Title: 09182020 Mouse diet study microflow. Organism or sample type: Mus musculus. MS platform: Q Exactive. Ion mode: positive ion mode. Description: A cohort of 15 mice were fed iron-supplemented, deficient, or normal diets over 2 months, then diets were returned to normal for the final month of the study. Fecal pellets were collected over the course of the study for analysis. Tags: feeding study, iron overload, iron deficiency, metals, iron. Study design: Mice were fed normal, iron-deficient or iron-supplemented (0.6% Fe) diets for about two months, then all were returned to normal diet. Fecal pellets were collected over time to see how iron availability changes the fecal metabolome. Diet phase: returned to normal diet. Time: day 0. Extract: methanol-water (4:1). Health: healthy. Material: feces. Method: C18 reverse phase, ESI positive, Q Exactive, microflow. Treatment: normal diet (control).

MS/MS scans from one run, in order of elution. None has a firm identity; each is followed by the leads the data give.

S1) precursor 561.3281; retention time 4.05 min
• 86.0970(12) (C5H12N+)
• 116.0710(17) (C5H10NO2+)
• 120.0811(2)
• 146.0965(6) (C10H12N+)
• 192.1019(100) (C11H14NO2+)
• 229.1547(15) (C11H21N2O3+)
• 299.1596(2)
• 305.1859(34) (C17H25N2O3+)
• 333.1809(37) (C18H25N2O4+)
• 446.2657(8) (C24H36N3O5+)
Tentative composition C29H45N4O7+. Confidence 0.62.

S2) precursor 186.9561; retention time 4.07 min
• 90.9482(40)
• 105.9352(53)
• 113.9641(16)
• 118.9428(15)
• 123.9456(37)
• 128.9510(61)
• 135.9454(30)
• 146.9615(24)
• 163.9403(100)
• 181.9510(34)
Reads as inorganic or metal-containing ion. Confidence 0.80.

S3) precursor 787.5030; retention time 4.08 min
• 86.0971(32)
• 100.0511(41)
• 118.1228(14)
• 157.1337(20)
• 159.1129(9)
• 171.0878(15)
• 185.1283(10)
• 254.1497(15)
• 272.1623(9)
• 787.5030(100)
Small ions: 171.0878 C6H11N4O2+, 159.1129 C7H15N2O2+, 157.1337 C8H17N2O+, 118.1228 C6H16NO+, 100.0511 C3H6N3O+, 86.0971 C5H12N+.

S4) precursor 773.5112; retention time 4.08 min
• 86.0970(32) (C5H12N+)
• 139.0868(24) (C7H11N2O+)
• 157.0973(61) (C7H13N2O2+)
• 157.1339(29) (C8H17N2O+)
• 159.1128(15) (C7H15N2O2+)
• 225.1602(22) (C12H21N2O2+)
• 226.1181(16)
• 254.1499(16) (C12H20N3O3+)
• 270.1822(16) (C13H24N3O3+)
• 773.5138(100) (C36H69N8O10+ precursor)
Tentative composition C36H69N8O10+. Confidence 0.68.

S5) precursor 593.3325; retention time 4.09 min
• 164.0705(2)
• 271.1440(3)
• 285.1595(7) (C17H21N2O2+)
• 325.1544(2)
• 343.1652(41) (C19H23N2O4+)
• 344.1729(100) (C19H24N2O4+•)
• 345.1730(2)
• 468.2491(15) (C26H34N3O5+)
• 469.2573(6)
• 593.3331(53) (C33H45N4O6+ precursor)
Ion C33H45N4O6+, likely [M+H]+ of C33H44N4O6; structure open. Class: Tetrapyrroles and derivatives. Confidence 0.74.
Structure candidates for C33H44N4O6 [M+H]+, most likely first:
CCC1=C(C)C(Cc2[nH]c(C=C3N=C(CC4NC(=O)C(C)C4CC)C(C)=C3CCC(=O)O)c(CCC(=O)O)c2C)NC1=O (in silico), p=16%
other, p=84%

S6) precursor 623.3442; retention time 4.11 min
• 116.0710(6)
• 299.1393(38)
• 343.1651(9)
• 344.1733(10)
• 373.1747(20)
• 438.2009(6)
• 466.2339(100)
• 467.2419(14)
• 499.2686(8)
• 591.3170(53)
Small ions: 116.0710 C5H10NO2+.

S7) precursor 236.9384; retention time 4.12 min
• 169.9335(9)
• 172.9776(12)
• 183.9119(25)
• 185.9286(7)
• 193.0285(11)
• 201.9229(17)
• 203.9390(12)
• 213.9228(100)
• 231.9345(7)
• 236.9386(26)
Reads as inorganic or metal-containing ion. Confidence 0.80.

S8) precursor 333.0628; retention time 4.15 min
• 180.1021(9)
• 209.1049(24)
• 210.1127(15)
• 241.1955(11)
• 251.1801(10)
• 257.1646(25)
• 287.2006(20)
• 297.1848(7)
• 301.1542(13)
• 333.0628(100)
The ion is C12H14N4NaO4S+. Another ion of the same compound would help confirm this.
